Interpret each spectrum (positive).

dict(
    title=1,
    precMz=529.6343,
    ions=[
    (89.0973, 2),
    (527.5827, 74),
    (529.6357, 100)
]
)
Reads as inorganic or metal-containing ion. (p = 0.80). It comes off at 7.2 min.

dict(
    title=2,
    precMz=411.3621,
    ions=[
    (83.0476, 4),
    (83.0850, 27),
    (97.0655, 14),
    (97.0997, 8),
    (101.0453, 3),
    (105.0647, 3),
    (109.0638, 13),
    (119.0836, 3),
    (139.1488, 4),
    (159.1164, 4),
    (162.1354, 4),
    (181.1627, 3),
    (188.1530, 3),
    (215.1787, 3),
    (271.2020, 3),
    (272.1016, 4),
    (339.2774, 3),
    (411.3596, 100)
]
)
Ion C29H47O+, likely [M+H]+ of C29H46O; structure open. It comes off at 9.3 min.

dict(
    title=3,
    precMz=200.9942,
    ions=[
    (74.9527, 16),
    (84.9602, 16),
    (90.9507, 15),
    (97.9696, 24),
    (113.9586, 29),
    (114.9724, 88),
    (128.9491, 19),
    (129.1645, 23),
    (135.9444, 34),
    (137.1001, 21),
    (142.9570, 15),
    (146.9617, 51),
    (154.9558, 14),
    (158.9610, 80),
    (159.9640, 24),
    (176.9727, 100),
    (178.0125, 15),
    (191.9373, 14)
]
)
Reads as inorganic or metal-containing ion. (p = 0.65). It comes off at 10.5 min.

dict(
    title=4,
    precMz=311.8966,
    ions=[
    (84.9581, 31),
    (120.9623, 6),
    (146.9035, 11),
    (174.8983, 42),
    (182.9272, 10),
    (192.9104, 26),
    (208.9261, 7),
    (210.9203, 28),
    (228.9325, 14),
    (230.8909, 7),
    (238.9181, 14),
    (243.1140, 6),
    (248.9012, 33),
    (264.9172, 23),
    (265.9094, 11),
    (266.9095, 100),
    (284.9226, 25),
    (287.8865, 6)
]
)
Reads as inorganic or metal-containing ion. (p = 0.80). It comes off at 10.2 min.

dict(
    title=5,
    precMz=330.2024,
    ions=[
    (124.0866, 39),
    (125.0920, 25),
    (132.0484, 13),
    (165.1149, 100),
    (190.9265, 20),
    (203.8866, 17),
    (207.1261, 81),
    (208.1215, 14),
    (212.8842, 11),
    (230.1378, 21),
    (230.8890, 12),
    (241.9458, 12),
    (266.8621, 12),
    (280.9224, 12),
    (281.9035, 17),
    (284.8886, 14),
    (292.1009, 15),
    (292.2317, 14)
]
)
Fragments with one fitting formula: 124.0866 C6H10N3+. It comes off at 10.1 min.

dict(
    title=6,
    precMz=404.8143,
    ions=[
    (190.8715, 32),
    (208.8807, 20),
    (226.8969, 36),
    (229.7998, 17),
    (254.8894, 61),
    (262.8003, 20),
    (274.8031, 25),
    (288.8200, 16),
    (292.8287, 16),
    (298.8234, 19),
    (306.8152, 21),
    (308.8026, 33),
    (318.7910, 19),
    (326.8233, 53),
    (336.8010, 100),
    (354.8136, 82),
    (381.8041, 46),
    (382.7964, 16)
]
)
Best ion formula, uncertain: C8H6Cl5O4S2+. Some main peaks are unassigned, so the spectrum may be mixed. It comes off at 10.5 min.

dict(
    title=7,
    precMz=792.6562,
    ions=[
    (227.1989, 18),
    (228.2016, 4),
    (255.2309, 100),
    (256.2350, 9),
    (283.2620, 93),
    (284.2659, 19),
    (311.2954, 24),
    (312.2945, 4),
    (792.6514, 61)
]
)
Tentatively CCCCCCCCCCCCCCCCCC(=O)OCCOCCOCCOCCOCCOCCOCCOC(=O)CCCCCCCCCCC or a related isomer (C44H86O10, [M+NH4]+). Likely class: Glycerolipids. (p = 0.56). It comes off at 9.9 min.
Structure candidates for C44H86O10 [M+NH4]+, most likely first: CCCCCCCCCCCCCCCCCC(=O)OCCOCCOCCOCCOCCOCCOCCOC(=O)CCCCCCCCCCC 56% | other 44%
Annotated peaks: m/z 227.1989 C14H27O2+ | m/z 255.2309 C16H31O2+ | m/z 283.2620 C18H35O2+ | m/z 792.6514 C44H90NO10+ (precursor)

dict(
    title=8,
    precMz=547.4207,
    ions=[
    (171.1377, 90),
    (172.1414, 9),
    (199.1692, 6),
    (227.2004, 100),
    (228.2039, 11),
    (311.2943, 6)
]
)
Tentatively CCCCCCCCCCCC(=O)OCCOCCOCCOCCOCCOC(=O)CCCCCCC or a related isomer (C30H58O8, [M+H]+). Likely class: Glycerolipids. (p = 0.70). It comes off at 7.7 min.
Structure candidates for C30H58O8 [M+H]+, most likely first: CCCCCCCCCCCC(=O)OCCOCCOCCOCCOCCOC(=O)CCCCCCC 70% | CCCCCCCCCCCC(=O)OCCOCCOCCOCCOCCOC(=O)C(CC)CCCC 8% | other 22%
Annotated peaks: m/z 171.1377 C10H19O2+ | m/z 199.1692 C12H23O2+ | m/z 227.2004 C14H27O2+

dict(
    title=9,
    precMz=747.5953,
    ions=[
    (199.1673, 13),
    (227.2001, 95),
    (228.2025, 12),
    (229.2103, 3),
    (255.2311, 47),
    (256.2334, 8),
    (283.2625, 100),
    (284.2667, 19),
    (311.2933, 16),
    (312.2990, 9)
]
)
[M+H]+ of C42H82O10; probably CCCCCCCCCCCCCCCC(=O)OCCOCCOCCOCCOCCOCCOCCOC(=O)CCCCCCCCCCC or a near isomer. (p = 0.71). It comes off at 9.5 min.
Annotated peaks: m/z 199.1673 C12H23O2+ | m/z 227.2001 C14H27O2+ | m/z 255.2311 C16H31O2+ | m/z 283.2625 C18H35O2+ | m/z 311.2933 C20H39O2+

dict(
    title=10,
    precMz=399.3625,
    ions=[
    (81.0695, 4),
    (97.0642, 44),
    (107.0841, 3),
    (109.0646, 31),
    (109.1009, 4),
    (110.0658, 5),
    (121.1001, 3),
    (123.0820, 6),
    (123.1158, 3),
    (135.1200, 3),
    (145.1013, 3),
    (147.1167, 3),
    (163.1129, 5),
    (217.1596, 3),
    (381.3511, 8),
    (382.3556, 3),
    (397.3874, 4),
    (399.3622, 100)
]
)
[M+H]+ of C28H46O; best candidate, uncertain: campest-4-en-3-one, CC(C)C(C)CCC(C)C1CCC2C3CCC4=CC(=O)CCC4(C)C3CCC12C. Likely class: Steroids and steroid derivatives. (p = 0.66). It comes off at 9.1 min.
Structure candidates for C28H46O [M+H]+, most likely first: campest-4-en-3-one, CC(C)C(C)CCC(C)C1CCC2C3CCC4=CC(=O)CCC4(C)C3CCC12C 66% | CCC(C)CCCC(C)C1CCC2C3CCC4=CC(=O)CCC4(C)C3CCC12C 3% | other 31%
Annotated peaks: m/z 81.0695 C6H9+ | m/z 97.0642 C6H9O+ | m/z 107.0841 C8H11+ | m/z 109.0646 C7H9O+ | m/z 109.1009 C8H13+ | m/z 121.1001 C9H13+ | m/z 123.1158 C9H15+ | m/z 145.1013 C11H13+ | m/z 147.1167 C11H15+ | m/z 381.3511 C28H45+ loss of H2O | m/z 399.3622 C28H47O+ (precursor)

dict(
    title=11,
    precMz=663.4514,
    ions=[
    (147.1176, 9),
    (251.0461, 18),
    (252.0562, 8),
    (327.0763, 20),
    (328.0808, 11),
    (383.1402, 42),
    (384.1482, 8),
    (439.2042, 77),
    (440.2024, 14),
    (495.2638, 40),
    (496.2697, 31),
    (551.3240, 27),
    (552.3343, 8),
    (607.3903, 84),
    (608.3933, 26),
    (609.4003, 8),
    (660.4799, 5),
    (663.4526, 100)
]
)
[M+H]+ of C42H63O4P, probably Tris(2,4-di-tert-butylphenyl)phosphate, CC(C)(C)c1ccc(OP(=O)(Oc2ccc(C(C)(C)C)cc2C(C)(C)C)Oc2ccc(C(C)(C)C)cc2C(C)(C)C)c(C(C)(C)C)c1. Likely class: Organic phosphoric acids and derivatives. (p = 0.80). It comes off at 9.7 min.
Structure candidates for C42H63O4P [M+H]+, most likely first: Tris(2,4-di-tert-butylphenyl)phosphate, CC(C)(C)c1ccc(OP(=O)(Oc2ccc(C(C)(C)C)cc2C(C)(C)C)Oc2ccc(C(C)(C)C)cc2C(C)(C)C)c(C(C)(C)C)c1 80% | other 20%
Annotated peaks: m/z 251.0461 C12H12O4P+ | m/z 327.0763 C18H16O4P+ | m/z 383.1402 C22H24O4P+ | m/z 495.2638 C30H40O4P+ | m/z 496.2697 C30H41O4P+• | m/z 551.3240 C34H48O4P+ | m/z 607.3903 C38H56O4P+ loss of C4H8 | m/z 663.4526 C42H64O4P+ (precursor)

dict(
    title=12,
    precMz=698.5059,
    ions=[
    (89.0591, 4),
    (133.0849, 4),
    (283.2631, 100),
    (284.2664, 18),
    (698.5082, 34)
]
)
Best ion formula, uncertain: C35H72NO12+. It comes off at 7.1 min.

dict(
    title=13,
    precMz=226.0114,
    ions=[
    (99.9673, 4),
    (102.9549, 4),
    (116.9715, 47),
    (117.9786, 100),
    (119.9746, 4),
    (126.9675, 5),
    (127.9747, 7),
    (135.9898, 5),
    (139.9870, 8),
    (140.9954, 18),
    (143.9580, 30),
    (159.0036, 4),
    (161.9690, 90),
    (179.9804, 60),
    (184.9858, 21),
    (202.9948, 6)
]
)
Reads as inorganic or metal-containing ion. (p = 0.80). It comes off at 10.2 min.

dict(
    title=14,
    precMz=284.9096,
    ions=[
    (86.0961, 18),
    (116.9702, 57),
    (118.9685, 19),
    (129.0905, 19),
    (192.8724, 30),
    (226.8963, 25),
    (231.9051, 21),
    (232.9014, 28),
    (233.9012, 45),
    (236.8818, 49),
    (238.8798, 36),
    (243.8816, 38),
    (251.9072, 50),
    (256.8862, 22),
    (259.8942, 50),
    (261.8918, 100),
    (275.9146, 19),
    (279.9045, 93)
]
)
Reads as inorganic or metal-containing ion. (p = 0.65). It comes off at 10.1 min.

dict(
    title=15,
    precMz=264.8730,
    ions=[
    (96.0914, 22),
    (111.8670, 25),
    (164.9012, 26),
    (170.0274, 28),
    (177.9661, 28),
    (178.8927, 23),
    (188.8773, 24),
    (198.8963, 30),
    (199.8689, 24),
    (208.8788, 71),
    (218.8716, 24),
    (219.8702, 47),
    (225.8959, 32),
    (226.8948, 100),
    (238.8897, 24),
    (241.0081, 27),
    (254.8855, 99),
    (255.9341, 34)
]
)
Reads as inorganic or metal-containing ion. (p = 0.65). It comes off at 10.4 min.

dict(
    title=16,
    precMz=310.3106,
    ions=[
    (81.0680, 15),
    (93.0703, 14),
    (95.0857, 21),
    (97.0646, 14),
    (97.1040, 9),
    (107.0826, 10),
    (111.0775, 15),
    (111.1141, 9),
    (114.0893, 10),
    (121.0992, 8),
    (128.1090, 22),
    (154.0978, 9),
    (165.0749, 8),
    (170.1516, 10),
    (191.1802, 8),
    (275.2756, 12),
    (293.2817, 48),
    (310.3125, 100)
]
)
Losses from the precursor: NH3 to 293.2817. Fragments with one fitting formula: 97.0646 C6H9O+. It comes off at 7.2 min.

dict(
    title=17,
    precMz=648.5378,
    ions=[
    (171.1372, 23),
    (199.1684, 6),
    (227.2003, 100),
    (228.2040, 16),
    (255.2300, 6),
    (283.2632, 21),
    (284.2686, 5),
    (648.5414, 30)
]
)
Tentative formulas, best first: C40H74NO3S+ 0.62. The first would be C40H73NO3S as [M+H]+. If C40H74NO3S+: fragment formulas: 255.2300 C16H31O2+, 227.2003 C14H27O2+, 199.1684 C12H23O2+, 171.1372 C10H19O2+. It comes off at 8.6 min.

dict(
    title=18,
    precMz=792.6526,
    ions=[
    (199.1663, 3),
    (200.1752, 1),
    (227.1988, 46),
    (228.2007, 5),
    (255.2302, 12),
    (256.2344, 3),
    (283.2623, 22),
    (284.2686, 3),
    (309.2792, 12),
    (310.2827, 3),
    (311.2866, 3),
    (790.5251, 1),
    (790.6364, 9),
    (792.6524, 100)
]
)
Best ion formula, uncertain: C44H90NO10+. (p = 0.59). It comes off at 9.5 min.
Structure candidates for C44H86O10 [M+NH4]+, most likely first: CCCCCCCCCCCCCCCCCC(=O)OCCOCCOCCOCCOCCOCCOCCOC(=O)CCCCCCCCCCC 44% | other 56%
Annotated peaks: m/z 227.1988 C14H27O2+ | m/z 255.2302 C16H31O2+ | m/z 283.2623 C18H35O2+ | m/z 792.6524 C44H90NO10+ (precursor)

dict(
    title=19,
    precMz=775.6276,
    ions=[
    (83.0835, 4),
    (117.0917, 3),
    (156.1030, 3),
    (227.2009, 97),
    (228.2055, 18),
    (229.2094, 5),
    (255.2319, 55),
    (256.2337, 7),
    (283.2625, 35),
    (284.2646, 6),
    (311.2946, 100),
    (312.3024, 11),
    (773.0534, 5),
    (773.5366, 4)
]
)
Best ion formula, uncertain: C44H87O10+. Another ion of the same compound would help confirm this. It comes off at 9.9 min.

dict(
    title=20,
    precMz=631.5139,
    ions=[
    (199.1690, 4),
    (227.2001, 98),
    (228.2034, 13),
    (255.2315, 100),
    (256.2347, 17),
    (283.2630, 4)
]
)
Tentative formulas, best first: C36H71O8+ 0.56. The first would be C36H70O8 as [M+H]+. If C36H71O8+: assigned ions: 255.2315 C16H31O2+, 227.2001 C14H27O2+, 199.1690 C12H23O2+. It comes off at 9.1 min.

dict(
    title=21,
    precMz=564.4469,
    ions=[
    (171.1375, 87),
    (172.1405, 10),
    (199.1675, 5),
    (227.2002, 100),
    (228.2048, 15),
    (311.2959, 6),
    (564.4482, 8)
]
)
Tentatively CCCCCCCCCCCC(=O)OCCOCCOCCOCCOCCOC(=O)CCCCCCC or a related isomer (C30H58O8, [M+NH4]+). Likely class: Glycerolipids. (p = 0.57). It comes off at 7.7 min.
Structure candidates for C30H58O8 [M+NH4]+, most likely first: CCCCCCCCCCCC(=O)OCCOCCOCCOCCOCCOC(=O)CCCCCCC 57% | CCCCCCCCCCCC(=O)OCCOCCOCCOCCOCCOC(=O)C(CC)CCCC 7% | other 36%
Annotated peaks: m/z 171.1375 C10H19O2+ | m/z 199.1675 C12H23O2+ | m/z 227.2002 C14H27O2+ | m/z 564.4482 C30H62NO8+ (precursor)

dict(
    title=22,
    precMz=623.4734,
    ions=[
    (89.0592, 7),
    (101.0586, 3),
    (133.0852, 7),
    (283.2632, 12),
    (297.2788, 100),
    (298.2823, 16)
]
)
Fragments with one fitting formula: 133.0852 C6H13O3+, 89.0592 C4H9O2+. It comes off at 7.1 min.

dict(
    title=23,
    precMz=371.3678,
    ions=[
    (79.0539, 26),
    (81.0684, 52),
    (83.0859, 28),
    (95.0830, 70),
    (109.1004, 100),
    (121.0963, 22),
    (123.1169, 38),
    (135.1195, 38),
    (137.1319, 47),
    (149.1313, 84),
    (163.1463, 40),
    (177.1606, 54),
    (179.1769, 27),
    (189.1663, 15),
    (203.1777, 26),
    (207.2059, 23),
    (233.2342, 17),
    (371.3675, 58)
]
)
Best ion formula, uncertain: C27H47+. A better scan would help confirm this. It comes off at 9.5 min.

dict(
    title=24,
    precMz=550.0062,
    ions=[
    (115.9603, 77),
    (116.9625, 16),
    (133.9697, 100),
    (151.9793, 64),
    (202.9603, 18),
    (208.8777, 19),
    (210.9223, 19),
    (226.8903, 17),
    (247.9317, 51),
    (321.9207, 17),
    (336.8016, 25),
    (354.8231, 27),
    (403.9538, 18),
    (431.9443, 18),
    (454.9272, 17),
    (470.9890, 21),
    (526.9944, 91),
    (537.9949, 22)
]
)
Reads as inorganic or metal-containing ion. (p = 0.65). It comes off at 10.4 min.

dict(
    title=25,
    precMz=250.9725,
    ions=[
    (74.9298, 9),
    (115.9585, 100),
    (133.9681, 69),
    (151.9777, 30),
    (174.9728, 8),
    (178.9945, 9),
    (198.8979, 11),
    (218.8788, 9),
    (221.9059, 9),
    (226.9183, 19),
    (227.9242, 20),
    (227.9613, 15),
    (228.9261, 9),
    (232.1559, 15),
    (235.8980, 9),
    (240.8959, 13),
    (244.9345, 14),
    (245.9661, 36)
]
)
Reads as inorganic or metal-containing ion. (p = 0.65). It comes off at 10.3 min.

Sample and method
Organism: Homo sapiens
Acquired on: maXis
Sample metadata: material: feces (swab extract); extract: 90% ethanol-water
Dataset: AMG Veg 500 09222016
Tags: fecal, American Gut, plant eaters
MassIVE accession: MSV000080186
